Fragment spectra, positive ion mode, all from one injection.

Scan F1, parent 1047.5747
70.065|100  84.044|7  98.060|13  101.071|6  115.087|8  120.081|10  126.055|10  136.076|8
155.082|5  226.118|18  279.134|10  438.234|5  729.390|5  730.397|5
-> By mass alone: 155.082 C7H11N2O2+, 136.076 C8H10NO+, 126.055 C6H8NO2+, 120.081 C8H10N+, 115.087 C5H11N2O+, 101.071 C4H9N2O+, 98.060 C5H8NO+, 84.044 C4H6NO+, 70.065 C4H8N+. Retention 4.4 min.

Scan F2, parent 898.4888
70.065|100(C4H8N+)  72.081|12(C4H10N+)  86.096|8(C5H12N+)  98.060|6(C5H8NO+)  127.086|5(C6H11N2O+)  155.082|5(C7H11N2O2+)  169.133|6(C9H17N2O+)  173.973|5
189.186|5  212.163|5  438.236|11  509.322|6  767.395|10  898.497|8(C40H68N9O14+ (precursor))
-> Ion C40H68N9O14+, likely [M+H]+ of C40H67N9O14; structure open. Likely class: Polypeptides. Confidence 0.88. Retention 4.5 min.

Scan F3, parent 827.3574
70.065|100(C4H8N+)  84.045|47(C4H6NO+)  86.096|8(C5H12N+)  101.071|23(C4H9N2O+)  183.149|28(C10H19N2O+)  188.070|10(C11H10NO2+)  211.143|15(C9H17N5O+•)  285.070|8
413.131|8  415.235|32  495.420|7  510.181|16  595.272|8(C26H39N6O10+)  655.911|8
-> Ion C38H51N8O13+, likely [M+H]+ of C38H50N8O13; structure open. Confidence 0.77. Retention 4.5 min.

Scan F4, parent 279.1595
55.935|9  57.070|3  75.047|2  121.028|6(C7H5O2+)  149.023|100(C8H5O3+)  165.971|11  183.982|7  205.085|3
211.976|6  219.056|4  255.881|4  255.966|13  261.144|2
-> Ion C16H23O4+, likely [M+H]+ of C16H22O4; structure open. Likely class: Benzene and substituted derivatives. Confidence 0.86. Retention 4.6 min.
Chance of each structure for C16H22O4 [M+H]+: Dibutyl phthalate, CCCCOC(=O)c1ccccc1C(=O)OCCCC: 0.34; Diisobutyl phthalate, CC(C)COC(=O)c1ccccc1C(=O)OCC(C)C: 0.14; Octyl hydrogen phthalate, CCCCCCCCOC(=O)c1ccccc1C(=O)O: 0.06; something else: 0.46

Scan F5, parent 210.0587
57.034|14(C3H5O+)  58.898|6  73.011|25(C3H5S+)  91.021|20(C3H7OS+)  120.044|21(C7H6NO+ (C3H6OS lost))  177.796|7  210.058|100(C10H12NO2S+ (precursor))
-> [M+H]+ of C10H11NO2S; a weak lead is Aerugine, OCC1CSC(c2ccccc2O)=N1 or something close to it. Likely class: Phenols. Confidence 0.52. Retention 5.2 min.
Chance of each structure for C10H11NO2S [M+H]+: Aerugine, OCC1CSC(c2ccccc2O)=N1: 0.45; something else: 0.55

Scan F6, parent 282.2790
55.054|9(C4H7+)  56.050|12(C3H6N+)  57.070|7(C4H9+)  67.054|6(C5H7+)  69.070|8(C5H9+)  99.054|4  107.085|5(C8H11+)  135.080|7
136.083|6  137.001|4  138.004|5  252.268|7(C17H34N+ (CH2O lost))  264.268|6(C18H34N+ (H2O lost))  282.279|100(C18H36NO+ (precursor))
-> A weak lead: SPB 18:1;O2, C18H37NO2, [M+H-H2O]+. Confidence 0.65. Retention 6.7 min.

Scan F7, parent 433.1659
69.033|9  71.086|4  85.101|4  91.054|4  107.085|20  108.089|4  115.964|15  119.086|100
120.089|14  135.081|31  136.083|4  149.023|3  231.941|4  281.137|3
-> By mass alone: 135.081 C9H11O+, 119.086 C9H11+, 107.085 C8H11+, 69.033 C4H5O+. Retention 6.7 min.

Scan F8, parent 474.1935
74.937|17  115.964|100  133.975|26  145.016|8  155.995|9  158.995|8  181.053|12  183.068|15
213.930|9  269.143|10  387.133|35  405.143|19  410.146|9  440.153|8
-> Not annotated. Retention 6.8 min.

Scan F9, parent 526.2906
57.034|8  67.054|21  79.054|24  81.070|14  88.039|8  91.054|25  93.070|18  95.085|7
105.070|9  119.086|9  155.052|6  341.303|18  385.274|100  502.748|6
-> By mass alone: 119.086 C9H11+, 105.070 C8H9+, 95.085 C7H11+, 93.070 C7H9+, 91.054 C7H7+, 88.039 C3H6NO2+, 81.070 C6H9+, 79.054 C6H7+, 67.054 C5H7+, 57.034 C3H5O+. Retention 7.2 min.

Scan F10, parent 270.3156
57.070|33(C4H9+)  58.023|4  61.933|3  67.093|3  71.086|23(C5H11+)  85.101|6(C6H13+)  104.040|4  139.038|4
169.034|5  189.159|4  270.315|100(C18H40N+ (precursor))
-> The ion is C18H40N+. Likely class: Organonitrogen compounds. This scan alone may not settle the call. Confidence 0.98. Retention 7.4 min.

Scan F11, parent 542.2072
55.054|8(C4H7+)  57.070|16(C4H9+)  83.049|61(C5H7O+)  141.070|18(C11H9+)  147.080|9(C10H11O+)  147.117|11(C11H15+)  169.075|8  248.895|7
310.383|7  337.024|12(C11H15O8P2+)  368.260|9  413.053|29  469.117|100(C21H27O8P2+ (C4H11N lost))  525.181|61(C25H35O8P2+ (NH3 lost))
-> Ion C25H38NO8P2+, likely [M+NH4]+ of C25H34O8P2; structure open. Confidence 0.73. Retention 7.4 min.

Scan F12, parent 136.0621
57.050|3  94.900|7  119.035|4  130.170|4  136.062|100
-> The ion is C5H6N5+. Retention 8.0 min.

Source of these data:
Sample origin: Homo sapiens
MS platform: Q Exactive
Clinical group: cystic fibrosis
Treatment: after Trikafta
Dataset: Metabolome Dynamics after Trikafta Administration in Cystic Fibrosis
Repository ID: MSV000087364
